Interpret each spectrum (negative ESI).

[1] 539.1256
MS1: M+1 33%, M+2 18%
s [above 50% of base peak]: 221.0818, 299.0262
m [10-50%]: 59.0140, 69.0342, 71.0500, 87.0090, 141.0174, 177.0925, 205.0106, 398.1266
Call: Not annotated. It comes off at 0.8 min. CE 30.

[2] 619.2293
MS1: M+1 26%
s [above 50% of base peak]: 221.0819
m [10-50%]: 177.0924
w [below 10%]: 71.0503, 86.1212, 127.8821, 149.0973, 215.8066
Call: Tentative formulas, best first: C33H35N2O10- 0.22. It comes off at 0.8 min. CE 30.

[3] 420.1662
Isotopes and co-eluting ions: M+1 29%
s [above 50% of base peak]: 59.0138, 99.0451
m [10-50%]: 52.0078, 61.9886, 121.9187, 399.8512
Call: Tentative formulas, best first: C21H26NO8- 0.84. Assuming C21H26NO8-: peaks explained: 99.0451 C5H7O2-, 59.0138 C2H3O2-. It comes off at 0.9 min. CE 30.

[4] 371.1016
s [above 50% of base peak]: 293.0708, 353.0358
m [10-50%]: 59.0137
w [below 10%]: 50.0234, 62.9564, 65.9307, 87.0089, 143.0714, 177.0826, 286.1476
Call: No confident match or formula. The spectrum may be mixed. It comes off at 1.0 min. CE 30.

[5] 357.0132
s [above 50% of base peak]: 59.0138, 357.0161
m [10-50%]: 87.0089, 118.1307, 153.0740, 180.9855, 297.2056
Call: Tentative formulas, best first: C10H13O12S- 0.61; C19H8ClF2O3- 0.20; C14H14ClN2O3S2- 0.18. Top candidate: [M-H]- of C10H14O12S. Assuming C10H13O12S-: fragments: 87.0089 C3H3O3-, 59.0138 C2H3O2-. The spectrum may be mixed. It comes off at 1.0 min. CE 30.

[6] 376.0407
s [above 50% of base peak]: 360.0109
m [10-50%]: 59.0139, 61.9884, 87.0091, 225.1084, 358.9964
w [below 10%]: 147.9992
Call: Unassigned. The spectrum may be mixed. It comes off at 1.0 min. CE 30.

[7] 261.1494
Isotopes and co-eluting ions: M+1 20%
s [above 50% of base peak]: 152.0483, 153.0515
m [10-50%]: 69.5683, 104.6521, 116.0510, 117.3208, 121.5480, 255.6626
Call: The ion is C16H21O3-. A better scan would help confirm this. Some main peaks are unassigned, so the spectrum may be mixed. It comes off at 1.1 min. CE 30.

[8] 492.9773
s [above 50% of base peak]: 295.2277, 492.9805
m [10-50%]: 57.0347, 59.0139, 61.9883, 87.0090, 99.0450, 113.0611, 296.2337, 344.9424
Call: No confident match or formula. The spectrum may be mixed. It comes off at 1.1 min. CE 30.

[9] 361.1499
s [above 50% of base peak]: 59.0138 [C2H3O2-]
m [10-50%]: 57.0345 [C3H5O-], 63.9071, 113.0613 [C6H9O2-], 114.0652, 301.0246
Call: Tentative composition C16H25O9-. A better scan would help confirm this. (p = 0.83) The spectrum may be mixed. It comes off at 1.2 min. CE 30.

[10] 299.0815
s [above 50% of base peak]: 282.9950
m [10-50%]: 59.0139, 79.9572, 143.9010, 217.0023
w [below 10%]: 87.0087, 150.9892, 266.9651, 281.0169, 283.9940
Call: Not annotated. The spectrum may be mixed. It comes off at 1.2 min. CE 30.

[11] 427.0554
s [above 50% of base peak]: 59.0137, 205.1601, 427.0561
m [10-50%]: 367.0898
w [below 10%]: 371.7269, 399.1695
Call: Tentative formulas, best first: C14H21O11P2- 0.26. The spectrum may be mixed. It comes off at 1.2 min. CE 30.

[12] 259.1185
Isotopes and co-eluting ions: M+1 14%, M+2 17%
s [above 50% of base peak]: 59.0140 [C2H3O2-], 87.0087 [C3H3O3-], 259.1197 [precursor]
m [10-50%]: 55.9842, 56.9192, 113.0609 [C6H9O2-], 179.0517, 194.9062, 199.1932, 215.0917 [C10H15O5- loss of C2H4O]
Call: C12H19O6-; most likely C12H20O6 as [M-H]-. No structure assigned. (p = 0.76). It comes off at 1.2 min. CE 30.

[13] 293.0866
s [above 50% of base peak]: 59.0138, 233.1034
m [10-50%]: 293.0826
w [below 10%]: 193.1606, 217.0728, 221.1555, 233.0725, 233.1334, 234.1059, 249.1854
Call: Tentative formulas, best first: C11H17O9- 0.53. The spectrum may be mixed. It comes off at 1.2 min. CE 30.

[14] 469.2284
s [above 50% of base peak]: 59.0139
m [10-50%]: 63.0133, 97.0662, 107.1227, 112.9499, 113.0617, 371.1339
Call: No confident match or formula. The spectrum may be mixed. It comes off at 1.2 min. CE 30.

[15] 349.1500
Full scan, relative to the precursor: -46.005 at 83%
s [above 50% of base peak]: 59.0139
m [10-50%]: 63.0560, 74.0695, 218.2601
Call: Tentative composition C15H25O9-. Some main peaks are unassigned, so the spectrum may be mixed. It comes off at 1.3 min. CE 30.

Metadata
Source: Caenorhabditis elegans
Mass spectrometer: Thermo Orbitrap ID-X Tribrid
Preparation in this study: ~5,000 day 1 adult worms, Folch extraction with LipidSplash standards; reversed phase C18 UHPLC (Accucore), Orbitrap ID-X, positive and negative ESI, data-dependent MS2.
Sample metadata: time: day 1 adult; material: whole worms (day 1 adults); genotype: osm-8(dr170) ptr-23(dr180) double mutant; medium: NGM plates with OP50, 51 mM NaCl; method: negative mode lipidomics, C18
Dataset: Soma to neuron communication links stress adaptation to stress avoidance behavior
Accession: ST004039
